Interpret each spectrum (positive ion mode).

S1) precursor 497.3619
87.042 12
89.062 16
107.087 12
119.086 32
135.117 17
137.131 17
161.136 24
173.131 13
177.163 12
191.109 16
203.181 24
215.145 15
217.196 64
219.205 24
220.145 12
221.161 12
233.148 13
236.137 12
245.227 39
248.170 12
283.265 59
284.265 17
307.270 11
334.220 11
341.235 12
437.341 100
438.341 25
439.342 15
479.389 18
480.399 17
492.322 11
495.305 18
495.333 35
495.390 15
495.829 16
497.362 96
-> Fragments: 437.341 C30H45O2+, 245.227 C18H29+. Tentative composition C32H49O4+. Observed at 7.3 min.

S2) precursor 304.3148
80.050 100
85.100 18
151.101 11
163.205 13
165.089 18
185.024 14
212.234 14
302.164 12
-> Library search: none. No formula scored well. Small ions: 85.100 C6H13+, 80.050 C5H6N+. Observed at 9.5 min.

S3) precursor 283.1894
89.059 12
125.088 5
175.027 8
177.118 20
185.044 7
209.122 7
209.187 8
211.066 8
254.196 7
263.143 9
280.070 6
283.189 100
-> Composition C14H28NaO4+; not identified further. This ion alone may not settle the call. Observed at 4.7 min.

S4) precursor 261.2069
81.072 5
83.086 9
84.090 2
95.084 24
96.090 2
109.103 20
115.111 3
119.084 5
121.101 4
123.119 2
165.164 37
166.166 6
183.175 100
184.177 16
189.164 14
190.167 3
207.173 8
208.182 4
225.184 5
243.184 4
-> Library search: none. No formula scored well. Small ions: 83.086 C6H11+. Observed at 4.6 min.

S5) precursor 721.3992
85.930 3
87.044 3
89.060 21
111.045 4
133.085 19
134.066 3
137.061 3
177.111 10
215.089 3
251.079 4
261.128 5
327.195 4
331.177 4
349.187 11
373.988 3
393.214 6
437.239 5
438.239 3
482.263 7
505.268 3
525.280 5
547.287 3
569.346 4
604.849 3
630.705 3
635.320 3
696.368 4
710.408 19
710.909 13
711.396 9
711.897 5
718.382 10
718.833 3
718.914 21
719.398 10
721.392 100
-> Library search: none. No formula scored well. Small ions: 111.045 C6H7O2+, 89.060 C4H9O2+, 87.044 C4H7O2+. Possible markers: 89.060 (polyethylene glycol unit). Observed at 3.5 min.

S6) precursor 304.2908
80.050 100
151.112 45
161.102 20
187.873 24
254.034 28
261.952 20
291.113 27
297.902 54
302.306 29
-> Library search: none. No formula scored well. Small ions: 80.050 C5H6N+. Observed at 9.2 min.

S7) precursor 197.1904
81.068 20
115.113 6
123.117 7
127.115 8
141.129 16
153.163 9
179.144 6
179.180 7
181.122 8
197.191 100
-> Fragment formulas: 179.180 C13H23+, 153.163 C11H21+, 123.117 C9H15+. Tentative composition C13H25O+. Observed at 5.4 min.

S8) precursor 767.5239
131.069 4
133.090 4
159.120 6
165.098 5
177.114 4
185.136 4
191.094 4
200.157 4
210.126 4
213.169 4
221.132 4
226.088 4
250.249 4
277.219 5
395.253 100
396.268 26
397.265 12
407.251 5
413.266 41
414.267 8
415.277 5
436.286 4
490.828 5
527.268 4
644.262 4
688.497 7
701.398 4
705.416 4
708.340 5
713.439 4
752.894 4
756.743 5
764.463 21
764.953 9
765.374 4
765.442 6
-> Tentative composition C48H72NaO6+. This scan alone may not settle the call. Estimated probability 0.78. Observed at 6.0 min.

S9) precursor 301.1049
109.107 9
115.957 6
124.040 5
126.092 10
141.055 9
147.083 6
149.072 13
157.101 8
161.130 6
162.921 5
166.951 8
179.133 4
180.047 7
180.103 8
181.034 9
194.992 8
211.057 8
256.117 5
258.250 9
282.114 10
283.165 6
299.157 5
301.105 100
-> Composition C15H18NaO5+; not identified further. This ion alone may not settle the call. Observed at 3.7 min.

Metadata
Source: Homo sapiens
Instrument: maXis impact HD
Study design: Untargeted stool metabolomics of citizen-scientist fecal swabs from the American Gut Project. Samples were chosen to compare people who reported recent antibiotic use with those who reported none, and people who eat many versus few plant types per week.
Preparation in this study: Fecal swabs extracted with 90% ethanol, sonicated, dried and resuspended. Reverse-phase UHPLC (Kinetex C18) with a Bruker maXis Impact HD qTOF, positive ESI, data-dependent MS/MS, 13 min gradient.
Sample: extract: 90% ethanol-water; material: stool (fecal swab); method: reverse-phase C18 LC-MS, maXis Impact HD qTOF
Project: American Gut Phase 1 - Metabolomics
MassIVE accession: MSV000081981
